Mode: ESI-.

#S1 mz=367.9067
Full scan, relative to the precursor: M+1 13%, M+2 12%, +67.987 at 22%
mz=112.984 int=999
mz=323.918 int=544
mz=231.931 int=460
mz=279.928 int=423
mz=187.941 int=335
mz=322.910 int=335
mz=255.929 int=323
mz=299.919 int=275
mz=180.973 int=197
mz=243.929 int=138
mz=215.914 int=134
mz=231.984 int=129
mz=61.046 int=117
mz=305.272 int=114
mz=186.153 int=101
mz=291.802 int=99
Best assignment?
Likely inorganic or metal-containing ion. Estimated probability 0.80. Retention time: 2190 s. Energy setting: 21.5.

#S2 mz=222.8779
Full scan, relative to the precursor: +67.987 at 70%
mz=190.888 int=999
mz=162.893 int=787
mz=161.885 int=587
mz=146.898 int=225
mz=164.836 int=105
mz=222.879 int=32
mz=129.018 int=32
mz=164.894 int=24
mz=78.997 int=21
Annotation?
Likely inorganic or metal-containing ion. Estimated probability 0.80. Retention time: 2191 s. Energy setting: 21.5.

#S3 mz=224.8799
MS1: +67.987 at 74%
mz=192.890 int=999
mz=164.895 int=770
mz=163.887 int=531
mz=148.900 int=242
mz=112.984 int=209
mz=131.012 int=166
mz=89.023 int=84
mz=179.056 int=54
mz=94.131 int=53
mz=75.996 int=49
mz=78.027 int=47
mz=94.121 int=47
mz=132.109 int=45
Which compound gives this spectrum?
Likely inorganic or metal-containing ion. Estimated probability 0.80. Retention time: 2191 s. Energy setting: 21.5.

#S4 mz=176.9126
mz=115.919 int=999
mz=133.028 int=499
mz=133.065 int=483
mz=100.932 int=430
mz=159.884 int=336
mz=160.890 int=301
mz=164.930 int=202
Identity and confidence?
Likely inorganic or metal-containing ion. This scan alone may not settle the call. Estimated probability 0.78. Retention time: 2191 s. Energy setting: 21.5.

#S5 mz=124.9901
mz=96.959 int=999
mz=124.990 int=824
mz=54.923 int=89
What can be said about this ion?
Likely inorganic or metal-containing ion. This scan alone may not settle the call. Estimated probability 0.76. Retention time: 2192 s. Energy setting: 21.5.

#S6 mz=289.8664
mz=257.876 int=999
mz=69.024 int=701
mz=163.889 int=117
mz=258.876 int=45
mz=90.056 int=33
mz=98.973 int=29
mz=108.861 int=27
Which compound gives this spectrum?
Likely inorganic or metal-containing ion. This scan alone may not settle the call. Estimated probability 0.78. Retention time: 2192 s. Energy setting: 21.5.

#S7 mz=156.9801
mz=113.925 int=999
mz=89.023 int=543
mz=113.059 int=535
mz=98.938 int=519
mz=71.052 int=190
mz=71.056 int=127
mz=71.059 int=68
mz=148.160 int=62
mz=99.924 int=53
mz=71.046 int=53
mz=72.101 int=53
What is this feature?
Likely inorganic or metal-containing ion. This scan alone may not settle the call. Estimated probability 0.78. The spectrum may be mixed. Retention time: 2192 s. Energy setting: 21.5.

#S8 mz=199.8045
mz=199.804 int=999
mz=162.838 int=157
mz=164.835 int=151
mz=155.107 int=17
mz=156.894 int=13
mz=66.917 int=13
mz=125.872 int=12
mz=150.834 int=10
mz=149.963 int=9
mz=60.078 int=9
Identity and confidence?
Likely inorganic or metal-containing ion. Estimated probability 0.80. Retention time: 2193 s. Energy setting: 21.5.

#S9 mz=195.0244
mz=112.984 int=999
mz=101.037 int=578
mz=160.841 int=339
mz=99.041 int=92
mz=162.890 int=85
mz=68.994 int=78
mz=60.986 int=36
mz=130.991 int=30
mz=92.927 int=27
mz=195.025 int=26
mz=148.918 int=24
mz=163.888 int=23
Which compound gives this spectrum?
Likely inorganic or metal-containing ion. Estimated probability 0.80. Retention time: 2193 s. Energy setting: 21.5.

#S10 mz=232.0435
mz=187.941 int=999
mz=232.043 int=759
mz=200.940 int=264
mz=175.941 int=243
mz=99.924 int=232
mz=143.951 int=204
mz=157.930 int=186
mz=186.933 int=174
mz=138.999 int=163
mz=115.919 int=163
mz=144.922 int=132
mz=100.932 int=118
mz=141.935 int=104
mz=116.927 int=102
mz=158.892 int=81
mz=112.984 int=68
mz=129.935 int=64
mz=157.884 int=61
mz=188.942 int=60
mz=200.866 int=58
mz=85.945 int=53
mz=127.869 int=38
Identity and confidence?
Likely inorganic or metal-containing ion. Estimated probability 0.80. The spectrum may be mixed. Retention time: 2193 s. Energy setting: 21.5.

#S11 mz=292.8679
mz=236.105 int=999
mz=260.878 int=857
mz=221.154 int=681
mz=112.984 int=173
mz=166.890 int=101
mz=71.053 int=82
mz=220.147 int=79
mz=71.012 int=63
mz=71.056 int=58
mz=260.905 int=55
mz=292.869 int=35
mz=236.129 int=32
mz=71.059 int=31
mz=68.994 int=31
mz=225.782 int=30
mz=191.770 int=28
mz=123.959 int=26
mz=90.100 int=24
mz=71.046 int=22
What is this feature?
Likely inorganic or metal-containing ion. This scan alone may not settle the call. Estimated probability 0.78. The spectrum may be mixed. Retention time: 2193 s. Energy setting: 21.5.

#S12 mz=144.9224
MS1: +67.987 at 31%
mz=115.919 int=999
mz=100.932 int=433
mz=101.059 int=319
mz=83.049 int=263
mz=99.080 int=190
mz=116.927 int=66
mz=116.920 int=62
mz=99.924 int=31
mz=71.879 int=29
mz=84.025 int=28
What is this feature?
Likely inorganic or metal-containing ion. Estimated probability 0.80. Retention time: 2194 s. Energy setting: 21.5.

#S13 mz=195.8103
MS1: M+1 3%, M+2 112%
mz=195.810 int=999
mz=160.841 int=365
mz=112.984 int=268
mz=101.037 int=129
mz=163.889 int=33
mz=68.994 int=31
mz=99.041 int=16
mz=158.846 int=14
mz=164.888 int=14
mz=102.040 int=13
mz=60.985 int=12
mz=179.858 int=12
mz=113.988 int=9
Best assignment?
Likely inorganic or metal-containing ion. Estimated probability 0.80. Retention time: 2194 s. Energy setting: 21.5.

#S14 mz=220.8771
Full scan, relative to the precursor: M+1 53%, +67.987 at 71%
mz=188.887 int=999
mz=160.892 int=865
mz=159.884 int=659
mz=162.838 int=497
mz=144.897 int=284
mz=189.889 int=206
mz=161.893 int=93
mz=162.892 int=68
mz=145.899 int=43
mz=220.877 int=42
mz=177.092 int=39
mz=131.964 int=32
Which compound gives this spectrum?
Likely inorganic or metal-containing ion. Estimated probability 0.80. Retention time: 2194 s. Energy setting: 21.5.

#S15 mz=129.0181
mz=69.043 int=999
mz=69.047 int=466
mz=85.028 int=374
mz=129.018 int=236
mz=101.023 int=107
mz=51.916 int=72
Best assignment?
Neutral losses: CO2 to 85.028. No formula scored well. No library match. The spectrum may be mixed. Retention time: 2195 s. Energy setting: 21.5.

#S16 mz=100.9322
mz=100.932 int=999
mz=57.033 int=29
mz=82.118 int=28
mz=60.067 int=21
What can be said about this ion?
Likely inorganic or metal-containing ion. This scan alone may not settle the call. Estimated probability 0.78. Retention time: 2195 s. Energy setting: 21.5.

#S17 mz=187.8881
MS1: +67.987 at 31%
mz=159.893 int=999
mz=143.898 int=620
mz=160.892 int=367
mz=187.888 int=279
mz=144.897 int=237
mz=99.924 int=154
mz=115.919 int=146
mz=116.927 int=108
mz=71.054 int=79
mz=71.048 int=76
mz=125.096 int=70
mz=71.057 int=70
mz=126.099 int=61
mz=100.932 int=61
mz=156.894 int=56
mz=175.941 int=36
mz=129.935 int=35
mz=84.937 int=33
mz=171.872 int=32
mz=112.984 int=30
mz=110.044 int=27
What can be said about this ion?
Likely inorganic or metal-containing ion. Estimated probability 0.80. Retention time: 2197 s. Energy setting: 21.5.

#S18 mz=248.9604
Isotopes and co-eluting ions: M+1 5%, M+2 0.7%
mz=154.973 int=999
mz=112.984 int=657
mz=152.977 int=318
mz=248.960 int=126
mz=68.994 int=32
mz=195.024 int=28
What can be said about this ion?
Likely inorganic or metal-containing ion. Estimated probability 0.80. Retention time: 2197 s. Energy setting: 21.5.

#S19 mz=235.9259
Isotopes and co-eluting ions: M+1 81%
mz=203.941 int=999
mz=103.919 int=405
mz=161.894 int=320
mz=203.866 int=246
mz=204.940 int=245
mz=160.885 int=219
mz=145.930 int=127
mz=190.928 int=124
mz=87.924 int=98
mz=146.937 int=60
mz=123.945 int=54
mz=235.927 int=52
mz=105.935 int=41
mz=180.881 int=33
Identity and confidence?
Likely inorganic or metal-containing ion. Estimated probability 0.80. Retention time: 2197 s. Energy setting: 21.5.

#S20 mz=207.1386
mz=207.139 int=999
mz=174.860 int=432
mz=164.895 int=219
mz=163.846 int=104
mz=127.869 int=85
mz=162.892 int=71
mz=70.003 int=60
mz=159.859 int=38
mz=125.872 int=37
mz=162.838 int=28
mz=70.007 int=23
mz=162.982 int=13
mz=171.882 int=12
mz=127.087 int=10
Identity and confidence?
Likely inorganic or metal-containing ion. Estimated probability 0.80. The spectrum may be mixed. Retention time: 2197 s. Energy setting: 21.5.

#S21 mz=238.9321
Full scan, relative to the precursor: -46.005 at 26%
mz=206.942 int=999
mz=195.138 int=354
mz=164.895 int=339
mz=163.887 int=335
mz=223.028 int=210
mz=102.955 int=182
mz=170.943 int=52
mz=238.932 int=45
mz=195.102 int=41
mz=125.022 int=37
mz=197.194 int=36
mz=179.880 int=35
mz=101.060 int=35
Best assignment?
Likely inorganic or metal-containing ion. Estimated probability 0.80. Retention time: 2197 s. Energy setting: 21.5.

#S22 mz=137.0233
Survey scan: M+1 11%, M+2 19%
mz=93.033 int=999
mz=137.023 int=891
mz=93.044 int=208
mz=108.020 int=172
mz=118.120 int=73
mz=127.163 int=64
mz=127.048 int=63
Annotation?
Likely inorganic or metal-containing ion. This scan alone may not settle the call. Estimated probability 0.78. Retention time: 2198 s. Energy setting: 21.5.

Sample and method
Species: Solanum lycopersicum
MS platform: Thermo Q Exactive Plus Orbitrap
Study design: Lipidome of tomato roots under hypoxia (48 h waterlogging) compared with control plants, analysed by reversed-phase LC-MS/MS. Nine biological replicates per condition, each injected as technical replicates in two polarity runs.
This injection: treatment: control (no waterlogging); material: roots; strain: Moneymaker; method: C30 reversed phase, negative mode; extract: isopropanol/chloroform/methanol lipid extraction
Project: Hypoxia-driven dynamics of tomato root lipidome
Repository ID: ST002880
